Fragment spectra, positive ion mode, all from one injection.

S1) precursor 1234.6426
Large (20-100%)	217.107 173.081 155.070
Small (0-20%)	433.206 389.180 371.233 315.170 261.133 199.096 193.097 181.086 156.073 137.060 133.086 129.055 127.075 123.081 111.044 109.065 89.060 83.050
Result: Tentative composition C56H100NO28+. Another ion of the same compound would help confirm this. Estimated probability 0.66. Elutes at 5.5 min.
Assigned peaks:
261.133 C12H21O6+
217.107 C10H17O5+
199.096 C10H15O4+
181.086 C10H13O3+
173.081 C8H13O4+
137.060 C8H9O2+
129.055 C6H9O3+
127.075 C7H11O2+
123.081 C8H11O+
111.044 C6H7O2+
89.060 C4H9O2+
83.050 C5H7O+

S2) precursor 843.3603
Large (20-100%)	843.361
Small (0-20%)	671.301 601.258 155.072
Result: C38H60NaO19+; most likely C38H60O19 as [M+Na]+. No structure assigned. Another ion of the same compound would help confirm this. Estimated probability 0.83. Elutes at 5.5 min.
Assigned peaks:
843.361 C38H60NaO19+ precursor
671.301 C36H47O12+

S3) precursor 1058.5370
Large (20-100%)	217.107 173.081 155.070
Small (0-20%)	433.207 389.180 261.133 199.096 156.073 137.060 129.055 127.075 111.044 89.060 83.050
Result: Tentative composition C48H84NO24+. Estimated probability 0.53. Elutes at 5.5 min.
Assigned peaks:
261.133 C12H21O6+
217.107 C10H17O5+
199.096 C10H15O4+
173.081 C8H13O4+
137.060 C8H9O2+
129.055 C6H9O3+
127.075 C7H11O2+
111.044 C6H7O2+
89.060 C4H9O2+
83.050 C5H7O+

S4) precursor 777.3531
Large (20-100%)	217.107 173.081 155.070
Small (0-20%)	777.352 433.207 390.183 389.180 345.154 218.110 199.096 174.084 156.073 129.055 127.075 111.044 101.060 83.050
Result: Tentatively 1,4,7,14,17-pentaoxacyclotricosane-8,13,18,23-tetrone, O=C1CCCCC(=O)OCCOC(=O)CCCCC(=O)OCCOCCO1 (C18H28O9, [2M+H]+). Class: Carboxylic acids and derivatives. Another ion of the same compound would help confirm this. Estimated probability 0.50. Elutes at 5.5 min.
Assigned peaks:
777.352 C36H57O18+ precursor
345.154 C16H25O8+
217.107 C10H17O5+
173.081 C8H13O4+
129.055 C6H9O3+
127.075 C7H11O2+
111.044 C6H7O2+
83.050 C5H7O+

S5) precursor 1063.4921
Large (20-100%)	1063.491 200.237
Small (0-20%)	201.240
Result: Tentative composition C48H80NaO24+. Another ion of the same compound would help confirm this. Much of the strong signal is not assigned to this ion. Elutes at 5.5 min.

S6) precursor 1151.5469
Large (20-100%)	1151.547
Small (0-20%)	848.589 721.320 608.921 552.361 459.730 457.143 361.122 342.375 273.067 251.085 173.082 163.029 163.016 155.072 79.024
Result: C52H88NaO26+; most likely C26H44O13 as [2M+Na]+. No structure assigned. Class: Carboxylic acids and derivatives. Another ion of the same compound would help confirm this. Estimated probability 0.78. Elutes at 5.5 min.
Assigned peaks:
1151.547 C52H88NaO26+ precursor
173.082 C8H13O4+

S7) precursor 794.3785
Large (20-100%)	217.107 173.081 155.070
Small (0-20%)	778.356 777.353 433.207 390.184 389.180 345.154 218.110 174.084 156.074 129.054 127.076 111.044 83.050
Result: Tentative composition C36H60NO18+. Estimated probability 0.56. Elutes at 5.5 min.
Assigned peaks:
778.356 C35H56NO18+ (CH4 lost)
777.353 C36H57O18+ (NH3 lost)
345.154 C16H25O8+
217.107 C10H17O5+
173.081 C8H13O4+
129.054 C6H9O3+
127.076 C7H11O2+
111.044 C6H7O2+
83.050 C5H7O+

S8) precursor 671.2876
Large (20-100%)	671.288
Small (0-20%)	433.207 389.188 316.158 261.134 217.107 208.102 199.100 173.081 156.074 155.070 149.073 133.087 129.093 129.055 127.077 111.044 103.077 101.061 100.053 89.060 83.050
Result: C30H48NaO15+; most likely C30H48O15 as [M+Na]+. No structure assigned. Class: Carboxylic acids and derivatives. Another ion of the same compound would help confirm this. Estimated probability 0.89. Elutes at 5.5 min.
Assigned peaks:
671.288 C30H48NaO15+ precursor
129.093 C7H13O2+
129.055 C6H9O3+
127.077 C7H11O2+
111.044 C6H7O2+
103.077 C5H11O2+
89.060 C4H9O2+
83.050 C5H7O+

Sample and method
Organism or sample type: Homo sapiens
Mass spectrometer: Q Exactive
Study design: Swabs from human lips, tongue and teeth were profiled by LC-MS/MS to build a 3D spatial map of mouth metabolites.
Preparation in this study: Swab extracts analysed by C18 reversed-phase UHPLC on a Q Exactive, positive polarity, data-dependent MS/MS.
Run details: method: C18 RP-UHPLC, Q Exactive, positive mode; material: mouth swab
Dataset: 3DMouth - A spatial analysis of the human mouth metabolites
Tags: Human, Swab, Mouth, Teeth
